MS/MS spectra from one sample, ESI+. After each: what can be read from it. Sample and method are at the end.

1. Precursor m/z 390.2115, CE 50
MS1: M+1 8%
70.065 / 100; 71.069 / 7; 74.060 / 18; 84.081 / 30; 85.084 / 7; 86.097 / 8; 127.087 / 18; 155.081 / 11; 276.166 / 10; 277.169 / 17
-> Small ions: 155.081 C7H11N2O2+, 127.087 C6H11N2O+, 86.097 C5H12N+, 84.081 C5H10N+, 74.060 C3H8NO+, 70.065 C4H8N+. Often a marker: 84.081 (lysine or pipecolate immonium), 70.065 (proline immonium); isomers are possible. Formula: undetermined. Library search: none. RT 11.2 min.

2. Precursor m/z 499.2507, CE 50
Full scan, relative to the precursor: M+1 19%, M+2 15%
70.065 / 100 <C4H8N+>; 72.081 / 22 <C4H10N+>; 84.081 / 89 <C5H10N+>; 86.026 / 14; 86.060 / 37 <C4H8NO+>; 127.087 / 22 <C6H11N2O+>; 129.103 / 57 <C6H13N2O+>; 197.090 / 19 <C7H11N5O2+•>; 225.088 / 47
-> Ion formula probably C21H35N6O8+. Class: Polypeptides. RT 11.2 min.

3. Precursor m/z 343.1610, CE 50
70.065 / 100 <C4H8N+>; 72.081 / 7 <C4H10N+>; 84.081 / 67 <C5H10N+>; 86.060 / 5 <C4H8NO+>; 110.071 / 13 <C5H8N3+>; 116.070 / 11 <C5H10NO2+>; 127.086 / 36 <C6H11N2O+>; 129.102 / 58 <C6H13N2O+>; 155.082 / 8 <C7H11N2O2+ (loss of C7H12N2O4)>; 189.088 / 5 <C7H13N2O4+ (loss of C7H10N2O2)>
-> C14H23N4O6+; most likely C14H22N4O6 as [M+H]+. No structure assigned. The spectrum may be mixed. RT 11.2 min.
Structure candidates for C14H22N4O6 [M+H]+, most likely first: NCC(=O)N1CCCC1C(=O)NCC(=O)N1CC(O)CC1C(=O)O: 0.10 | NCC(=O)N1CCCC1C(=O)N1CC(O)CC1C(=O)NCC(=O)O (in silico): 0.07 | not listed: 0.83

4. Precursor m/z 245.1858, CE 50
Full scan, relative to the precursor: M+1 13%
69.070 / 8 <C5H9+ (loss of C7H16N2O3)>; 70.065 / 43 <C4H8N+ (loss of C8H17NO3)>; 84.045 / 4; 84.876 / 3; 86.096 / 100 <C5H12N+ (loss of C7H13NO3)>; 108.097 / 4
-> Tentatively H-Leu-Ile-OH, CCC(C)C(NC(=O)C(N)CC(C)C)C(=O)O or a related isomer (C12H24N2O3, [M+H]+). Class: Carboxylic acids and derivatives. RT 11.2 min.

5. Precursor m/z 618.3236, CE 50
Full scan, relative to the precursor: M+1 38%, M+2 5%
70.065 / 100 <C4H8N+>; 84.081 / 25 <C5H10N+>; 86.060 / 55 <C4H8NO+>; 120.081 / 51 <C8H10N+>; 127.086 / 23 <C6H11N2O+>; 129.102 / 15 <C6H13N2O+>; 147.113 / 18 <C6H15N2O2+>; 244.165 / 38 <C11H22N3O3+>; 301.187 / 15 <C13H25N4O4+>; 414.235 / 50 <C18H32N5O6+>
-> [M+H]+ of C29H43N7O8; probably NCCCCC(NC(=O)C1CCCN1C(=O)CNC(=O)C1CC(O)CN1C(=O)C(Cc1ccccc1)NC(=O)CN)C(=O)O or a near isomer. Class: Carboxylic acids and derivatives. RT 11.2 min.
Structure candidates for C29H43N7O8 [M+H]+, most likely first: NCCCCC(NC(=O)C1CCCN1C(=O)CNC(=O)C1CC(O)CN1C(=O)C(Cc1ccccc1)NC(=O)CN)C(=O)O: 0.75 | not listed: 0.25

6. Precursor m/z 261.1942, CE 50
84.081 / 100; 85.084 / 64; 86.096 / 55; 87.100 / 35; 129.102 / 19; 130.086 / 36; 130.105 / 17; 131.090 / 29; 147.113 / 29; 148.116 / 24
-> Small ions: 129.102 C6H13N2O+, 86.096 C5H12N+, 84.081 C5H10N+. Often a marker: 86.096 (leucine or isoleucine immonium), 84.081 (lysine or pipecolate immonium); isomers are possible. Formula: undetermined. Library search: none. The spectrum may be mixed. RT 11.2 min.

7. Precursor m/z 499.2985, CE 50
70.065 / 76 <C4H8N+>; 72.081 / 13 <C4H10N+>; 84.045 / 14 <C4H6NO+>; 84.081 / 100 <C5H10N+>; 86.060 / 81 <C4H8NO+>; 129.102 / 43 <C6H13N2O+>; 130.086 / 31 <C6H12NO2+>; 147.113 / 24 <C6H15N2O2+>; 197.093 / 29 <C9H13N2O3+>; 225.087 / 98 <C10H13N2O4+>
-> C21H39N8O6+; most likely C21H38N8O6 as [M+H]+. No structure assigned. A better scan would help confirm this. The spectrum may be mixed. RT 11.2 min.

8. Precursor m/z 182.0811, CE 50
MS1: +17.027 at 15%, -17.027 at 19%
91.054 / 60 <C7H7+ (loss of C2H5NO3)>; 119.049 / 86 <C8H7O+ (loss of CH5NO2)>; 123.044 / 100 <C7H7O2+ (loss of C2H5NO)>; 136.075 / 94 <C8H10NO+ (loss of CH2O2)>
-> Tentatively Tyrosine, NC(Cc1ccc(O)cc1)C(=O)O or a related isomer (C9H11NO3, [M+H]+). RT 11.2 min.
Structure candidates for C9H11NO3 [M+H]+, most likely first: Tyrosine, NC(Cc1ccc(O)cc1)C(=O)O: 0.48 | o-Tyrosine, NC(Cc1ccccc1O)C(=O)O: 0.06 | 3-Hydroxyphenylalanine, NC(Cc1cccc(O)c1)C(=O)O: 0.05 | not listed: 0.41

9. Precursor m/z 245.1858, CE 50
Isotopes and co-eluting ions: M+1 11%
51.952 / 4; 61.090 / 3; 69.070 / 9 <C5H9+ (loss of C7H16N2O3)>; 70.065 / 46 <C4H8N+ (loss of C8H17NO3)>; 86.096 / 100 <C5H12N+ (loss of C7H13NO3)>; 120.081 / 7 <C8H10N+ (loss of C4H15NO3)>; 138.056 / 3
-> Tentatively H-Leu-Ile-OH, CCC(C)C(NC(=O)C(N)CC(C)C)C(=O)O or a related isomer (C12H24N2O3, [M+H]+). Class: Carboxylic acids and derivatives. RT 11.3 min.

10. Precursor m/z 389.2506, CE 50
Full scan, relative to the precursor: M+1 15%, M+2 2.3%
70.065 / 88 <C4H8N+>; 74.060 / 62 <C3H8NO+>; 84.081 / 16 <C5H10N+>; 86.096 / 16 <C5H12N+>; 112.087 / 17 <C5H10N3+>; 115.087 / 17 <C5H11N2O+>; 175.119 / 17 <C6H15N4O2+>; 241.129 / 20 <C10H17N4O3+ (loss of C6H16N2O2)>; 276.166 / 100 <C10H22N5O4+ (loss of C6H11NO)>; 389.251 / 33 <C16H33N6O5+ (precursor)>
-> Tentatively threonylisoleucylarginine, CCC(C)C(NC(=O)C(N)C(C)O)C(=O)NC(CCCN=C(N)N)C(=O)O or a related isomer (C16H32N6O5, [M+H]+). Class: Polypeptides. RT 11.3 min.

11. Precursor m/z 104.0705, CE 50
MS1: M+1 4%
45.033 / 3; 56.049 / 100 <C3H6N+ (loss of CH4O2)>; 57.034 / 7 <C3H5O+ (loss of CH5NO)>; 58.065 / 6 <C3H8N+ (loss of CH2O2)>; 61.011 / 55; 69.033 / 3; 74.060 / 6 <C3H8NO+ (loss of CH2O)>; 86.060 / 4; 87.044 / 8 <C4H7O2+ (loss of NH3)>; 104.071 / 11 <C4H10NO2+ (precursor)>
-> C4H10NO2+; most likely C4H9NO2 as [M+H]+. No structure assigned. RT 11.2 min.
Structure candidates for C4H9NO2 [M+H]+, most likely first: (3-aminooxetan-3-yl)methanol, NC1(CO)COC1: 0.11 | not listed: 0.89

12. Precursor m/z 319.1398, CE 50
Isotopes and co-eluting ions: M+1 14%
56.049 / 1; 83.060 / 13 <C4H7N2+>; 93.045 / 9 <C5H5N2+>; 110.071 / 100 <C5H8N3+>; 156.076 / 3; 228.114 / 1; 273.133 / 2; 301.130 / 2; 319.139 / 1 <C15H19N4O4+ (precursor)>
-> Tentatively histidyltyrosine, NC(Cc1cnc[nH]1)C(=O)NC(Cc1ccc(O)cc1)C(=O)O or a related isomer (C15H18N4O4, [M+H]+). RT 11.2 min.
Structure candidates for C15H18N4O4 [M+H]+, most likely first: histidyltyrosine, NC(Cc1cnc[nH]1)C(=O)NC(Cc1ccc(O)cc1)C(=O)O: 0.34 | not listed: 0.66

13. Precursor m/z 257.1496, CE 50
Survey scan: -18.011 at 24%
70.065 / 17 <C4H8N+ (loss of C8H13NO4)>; 84.081 / 5 <C5H10N+ (loss of C7H11NO4)>; 91.070 / 5; 93.056 / 5; 98.060 / 26 <C5H8NO+ (loss of C7H13NO3)>; 98.096 / 100 <C6H12N+ (loss of C6H9NO4)>; 110.071 / 8; 134.121 / 5
-> C12H21N2O4+; most likely C12H20N2O4 as [M+H]+. No structure assigned. Class: Carboxylic acids and derivatives. RT 11.2 min.
Structure candidates for C12H20N2O4 [M+H]+, most likely first: CCC(C)C(NC(=O)CN1CCCC1=O)C(=O)O: 0.10 | CC(C)CC(NC(=O)C1CCCN1C=O)C(=O)O (in silico): 0.06 | CCC(C)C(NC(=O)C1CCCN1C=O)C(=O)O (in silico): 0.05 | CC(C)CC(NC(=O)CN1CCCC1=O)C(=O)O: 0.03 | not listed: 0.76

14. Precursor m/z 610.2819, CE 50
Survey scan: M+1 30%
70.065 / 100 <C4H8N+>; 86.060 / 14 <C4H8NO+>; 127.087 / 40 <C6H11N2O+>; 155.082 / 13 <C7H11N2O2+>; 171.076 / 7 <C7H11N2O3+>; 189.087 / 23 <C7H13N2O4+>; 286.140 / 20 <C12H20N3O5+>; 325.153 / 7; 422.203 / 6 <C19H28N5O6+ (loss of C7H12N2O4)>; 610.285 / 6 <C26H40N7O10+ (precursor)>
-> Tentatively NCC(=O)N1CCCC1C(=O)N1CC(O)CC1C(=O)NCC(=O)N1CCCC1C(=O)N1CC(O)CC1C(=O)NCC(=O)O or a related isomer (C26H39N7O10, [M+H]+). RT 11.2 min.
Structure candidates for C26H39N7O10 [M+H]+, most likely first: NCC(=O)N1CCCC1C(=O)N1CC(O)CC1C(=O)NCC(=O)N1CCCC1C(=O)N1CC(O)CC1C(=O)NCC(=O)O: 0.56 | not listed: 0.44

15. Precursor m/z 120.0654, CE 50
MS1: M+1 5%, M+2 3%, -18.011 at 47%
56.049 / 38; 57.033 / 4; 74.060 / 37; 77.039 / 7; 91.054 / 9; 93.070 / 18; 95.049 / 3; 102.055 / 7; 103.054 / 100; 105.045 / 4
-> The ion is C4H10NO3+. Possibly formed in the source. RT 11.2 min.

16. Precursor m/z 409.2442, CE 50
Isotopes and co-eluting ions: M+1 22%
56.050 / 3; 72.081 / 11 <C4H10N+>; 77.995 / 2; 84.081 / 100 <C5H10N+>; 101.108 / 2; 129.102 / 45 <C6H13N2O+>; 136.075 / 2; 183.149 / 5 <C10H19N2O+>; 230.920 / 2
-> Tentatively Lys-Val-Tyr, CC(C)C(NC(=O)C(N)CCCCN)C(=O)NC(Cc1ccc(O)cc1)C(=O)O or a related isomer (C20H32N4O5, [M+H]+). RT 11.2 min.
Structure candidates for C20H32N4O5 [M+H]+, most likely first: Lys-Val-Tyr, CC(C)C(NC(=O)C(N)CCCCN)C(=O)NC(Cc1ccc(O)cc1)C(=O)O: 0.69 | not listed: 0.31

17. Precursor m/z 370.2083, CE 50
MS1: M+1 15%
69.070 / 5 <C5H9+>; 74.060 / 6 <C3H8NO+>; 83.061 / 5 <C4H7N2+>; 84.081 / 5 <C5H10N+>; 86.096 / 32 <C5H12N+>; 95.060 / 10 <C5H7N2+>; 110.071 / 100 <C5H8N3+>; 156.077 / 84 <C6H10N3O2+>; 239.115 / 13 <C10H15N4O3+ (loss of C6H13NO2)>; 257.124 / 17 <C10H17N4O4+ (loss of C6H11NO)>
-> Tentatively CCC(C)C(N)C(=O)NC(C(=O)NC(Cc1cnc[nH]1)C(=O)O)C(C)O or a related isomer (C16H27N5O5, [M+H]+). RT 11.2 min.
Structure candidates for C16H27N5O5 [M+H]+, most likely first: CCC(C)C(N)C(=O)NC(C(=O)NC(Cc1cnc[nH]1)C(=O)O)C(C)O: 0.39 | CC(C)CC(N)C(=O)NC(C(=O)NC(Cc1cnc[nH]1)C(=O)O)C(C)O: 0.03 | not listed: 0.58

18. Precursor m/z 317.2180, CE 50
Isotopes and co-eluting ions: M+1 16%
69.070 / 10 <C5H9+>; 75.055 / 16 <C2H7N2O+>; 84.081 / 100 <C5H10N+>; 86.096 / 94 <C5H12N+>; 101.954 / 8; 129.103 / 23 <C6H13N2O+ (loss of C8H16N2O3)>; 130.086 / 45 <C6H12NO2+ (loss of C8H17N3O2)>; 143.118 / 49 <C7H15N2O+ (loss of C7H14N2O3)>; 147.113 / 29 <C6H15N2O2+ (loss of C8H14N2O2)>
-> Tentatively glycylisoleucyllysine, CCC(C)C(NC(=O)CN)C(=O)NC(CCCCN)C(=O)O or a related isomer (C14H28N4O4, [M+H]+). Class: Polypeptides. RT 11.2 min.
Structure candidates for C14H28N4O4 [M+H]+, most likely first: glycylisoleucyllysine, CCC(C)C(NC(=O)CN)C(=O)NC(CCCCN)C(=O)O: 0.09 | glycylleucyllysine, CC(C)CC(NC(=O)CN)C(=O)NC(CCCCN)C(=O)O: 0.04 | not listed: 0.87

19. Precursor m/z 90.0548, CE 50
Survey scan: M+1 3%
44.049 / 100 <C2H6N+ (loss of CH2O2)>; 84.882 / 2; 90.055 / 4 <C3H8NO2+ (precursor)>
-> C3H8NO2+; most likely C3H7NO2 as [M+H]+. No structure assigned. A better scan would help confirm this. RT 11.2 min.
Structure candidates for C3H7NO2 [M+H]+, most likely first: Sarcosine, CNCC(=O)O: 0.33 | not listed: 0.67

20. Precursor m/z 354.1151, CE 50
76.073 / 16; 84.081 / 38 <C5H10N+>; 86.096 / 100 <C5H12N+>; 110.072 / 20 <C5H8N3+>; 110.097 / 16 <C7H12N+>; 154.894 / 15; 156.077 / 20 <C6H10N3O2+ (loss of C6H14O3S2)>; 171.874 / 15; 241.029 / 18; 274.039 / 17
-> C12H24N3O5S2+; most likely C12H23N3O5S2 as [M+H]+. No structure assigned. Class: Carboxylic acids and derivatives. A better scan would help confirm this. The spectrum may be mixed. RT 11.2 min.
Structure candidates for C12H23N3O5S2 [M+H]+, most likely first: CCC(C)C(N)C(=O)NC(CSSCC(N)C(=O)O)C(=O)O (in silico): 0.06 | CC(C)CC(N)C(=O)NC(CSSCC(N)C(=O)O)C(=O)O (in silico): 0.06 | not listed: 0.88

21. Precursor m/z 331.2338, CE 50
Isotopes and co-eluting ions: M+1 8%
70.065 / 4; 84.081 / 100 <C5H10N+>; 86.096 / 27 <C5H12N+>; 93.034 / 4; 101.106 / 3; 129.102 / 43 <C6H13N2O+>; 130.087 / 9 <C6H12NO2+>; 147.113 / 5 <C6H15N2O2+ (loss of C9H16N2O2)>; 157.134 / 7 <C8H17N2O+ (loss of C7H14N2O3)>; 218.150 / 3
-> Tentatively Lys-Ala-Leu, CC(C)CC(NC(=O)C(C)NC(=O)C(N)CCCCN)C(=O)O or a related isomer (C15H30N4O4, [M+H]+). Class: Polypeptides. RT 11.2 min.
Structure candidates for C15H30N4O4 [M+H]+, most likely first: Lys-Ala-Ile, CCC(C)C(NC(=O)C(C)NC(=O)C(N)CCCCN)C(=O)O: 0.30 | Lys-Ala-Leu, CC(C)CC(NC(=O)C(C)NC(=O)C(N)CCCCN)C(=O)O: 0.12 | Lys-Ile-Ala, CCC(C)C(NC(=O)C(N)CCCCN)C(=O)NC(C)C(=O)O: 0.05 | not listed: 0.53

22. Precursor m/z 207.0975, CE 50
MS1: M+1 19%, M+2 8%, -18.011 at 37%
56.050 / 17 <C3H6N+ (loss of C4H9NO5)>; 60.044 / 100 <C2H6NO+ (loss of C5H9NO4)>; 74.060 / 35 <C3H8NO+ (loss of C4H7NO4)>; 102.055 / 15 <C4H8NO2+ (loss of C3H7NO3)>; 120.066 / 34 <C4H10NO3+ (loss of C3H5NO2)>; 172.066 / 8
-> Tentatively Serinylthreonine, CC(O)C(NC(=O)C(N)CO)C(=O)O or a related isomer (C7H14N2O5, [M+H]+). Class: Carboxylic acids and derivatives. RT 11.3 min.
Structure candidates for C7H14N2O5 [M+H]+, most likely first: Serinylthreonine, CC(O)C(NC(=O)C(N)CO)C(=O)O: 0.69 | not listed: 0.31

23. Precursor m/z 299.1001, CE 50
65.096 / 64; 84.081 / 95 <C5H10N+>; 113.107 / 62 <C6H13N2+ (loss of C3H7O7P)>; 140.144 / 100 <C9H18N+ (loss of H2NO7P)>
-> C9H20N2O7P+; most likely C9H19N2O7P as [M+H]+. No structure assigned. Class: Carboxylic acids and derivatives. A better scan would help confirm this. RT 11.2 min.
Structure candidates for C9H19N2O7P [M+H]+, most likely first: CCC(C)C(NC(=O)C(N)COP(=O)(O)O)C(=O)O (in silico): 0.07 | CC(C)CC(NC(=O)C(N)COP(=O)(O)O)C(=O)O (in silico): 0.04 | not listed: 0.89

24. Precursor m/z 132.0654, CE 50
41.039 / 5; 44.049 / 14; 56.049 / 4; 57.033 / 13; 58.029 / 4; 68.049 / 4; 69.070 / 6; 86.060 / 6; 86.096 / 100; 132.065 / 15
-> The ion is C5H10NO3+. Some main peaks are unassigned, so the spectrum may be mixed. The spectrum may be mixed. RT 11.2 min.

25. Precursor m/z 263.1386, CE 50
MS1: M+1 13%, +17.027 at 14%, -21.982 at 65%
56.049 / 3; 70.065 / 100 <C4H8N+ (loss of C10H11NO3)>; 86.097 / 4; 106.952 / 3; 123.054 / 3
-> Ion formula probably C14H19N2O3+. RT 11.3 min.

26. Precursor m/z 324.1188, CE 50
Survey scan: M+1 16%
60.044 / 43 <C2H6NO+>; 130.065 / 33 <C9H8N+ (loss of C5H10N2O6)>; 130.092 / 23; 146.060 / 100 <C9H8NO+ (loss of C5H10N2O5)>; 158.060 / 80 <C10H8NO+ (loss of C4H10N2O5)>; 211.106 / 20
-> C14H18N3O6+; most likely C14H17N3O6 as [M+H]+. No structure assigned. Class: Carboxylic acids and derivatives. RT 11.2 min.
Structure candidates for C14H17N3O6 [M+H]+, most likely first: NC(CO)C(=O)NC(CC1(O)C(=O)Nc2ccccc21)C(=O)O (in silico): 0.14 | not listed: 0.86

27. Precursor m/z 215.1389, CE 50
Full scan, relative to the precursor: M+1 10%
70.065 / 100 <C4H8N+ (loss of C6H11NO3)>; 72.081 / 3; 84.081 / 1; 116.071 / 2; 132.066 / 1; 215.140 / 3 <C10H19N2O3+ (precursor)>
-> [M+H]+ of C10H18N2O3; probably H-Pro-Val-OH, CC(C)C(NC(=O)C1CCCN1)C(=O)O or a near isomer. Class: Carboxylic acids and derivatives. RT 11.2 min.
Structure candidates for C10H18N2O3 [M+H]+, most likely first: H-Pro-Val-OH, CC(C)C(NC(=O)C1CCCN1)C(=O)O: 0.78 | not listed: 0.22

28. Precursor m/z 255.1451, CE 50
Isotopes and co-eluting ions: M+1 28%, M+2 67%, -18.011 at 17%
55.054 / 4 <C4H7+>; 70.065 / 4 <C4H8N+ (loss of C7H11N3O3)>; 72.081 / 30 <C4H10N+ (loss of C7H9N3O3)>; 83.061 / 7 <C4H7N2+ (loss of C7H12N2O3)>; 84.081 / 6 <C5H10N+ (loss of C6H9N3O3)>; 93.045 / 4; 95.061 / 5 <C5H7N2+ (loss of C6H12N2O3)>; 110.071 / 100 <C5H8N3+ (loss of C6H11NO3)>; 156.077 / 60 <C6H10N3O2+ (loss of C5H9NO)>; 237.134 / 4
-> [M+H]+ of C11H18N4O3; probably valylhistidine, CC(C)C(N)C(=O)NC(Cc1cnc[nH]1)C(=O)O or a near isomer. RT 11.2 min.
Structure candidates for C11H18N4O3 [M+H]+, most likely first: valylhistidine, CC(C)C(N)C(=O)NC(Cc1cnc[nH]1)C(=O)O: 0.73 | not listed: 0.27

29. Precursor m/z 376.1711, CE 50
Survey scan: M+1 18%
69.070 / 16 <C5H9+>; 70.029 / 21 <C3H4NO+>; 84.044 / 28 <C4H6NO+>; 84.081 / 25 <C5H10N+>; 86.096 / 100 <C5H12N+>; 102.055 / 13 <C4H8NO2+>; 130.050 / 21 <C5H8NO3+>; 148.061 / 12 <C5H10NO4+>; 201.124 / 10 <C9H17N2O3+ (loss of C6H9NO5)>; 263.088 / 25
-> C15H26N3O8+; most likely C15H25N3O8 as [M+H]+. No structure assigned. RT 11.2 min.
Structure candidates for C15H25N3O8 [M+H]+, most likely first: Leu-Asp-Glu, CC(C)CC(N)C(=O)NC(CC(=O)O)C(=O)NC(CCC(=O)O)C(=O)O: 0.13 | Ile-Asp-Glu, CCC(C)C(N)C(=O)NC(CC(=O)O)C(=O)NC(CCC(=O)O)C(=O)O: 0.08 | not listed: 0.79

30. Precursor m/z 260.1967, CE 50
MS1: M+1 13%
56.050 / 1; 84.081 / 100 <C5H10N+ (loss of C7H16N2O3)>; 86.096 / 53 <C5H12N+ (loss of C7H14N2O3)>; 101.107 / 2; 129.102 / 21 <C6H13N2O+ (loss of C6H13NO2)>; 130.086 / 38 <C6H12NO2+ (loss of C6H14N2O)>; 147.113 / 32 <C6H15N2O2+ (loss of C6H11NO)>; 243.170 / 2; 260.196 / 3 <C12H26N3O3+ (precursor)>
-> Tentatively H-Lys-Leu-OH, CC(C)CC(NC(=O)C(N)CCCCN)C(=O)O or a related isomer (C12H25N3O3, [M+H]+). Class: Carboxylic acids and derivatives. RT 11.2 min.
Structure candidates for C12H25N3O3 [M+H]+, most likely first: H-Lys-Leu-OH, CC(C)CC(NC(=O)C(N)CCCCN)C(=O)O: 0.56 | Lysyl-Isoleucine, CCC(C)C(NC(=O)C(N)CCCCN)C(=O)O: 0.04 | not listed: 0.40

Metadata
Species: Escherichia coli
Instrument: Thermo Orbitrap Exploris 240
Strain: clinical isolate
Dose: 4x MIC
Material: culture supernatant
Time: 4 h
Project: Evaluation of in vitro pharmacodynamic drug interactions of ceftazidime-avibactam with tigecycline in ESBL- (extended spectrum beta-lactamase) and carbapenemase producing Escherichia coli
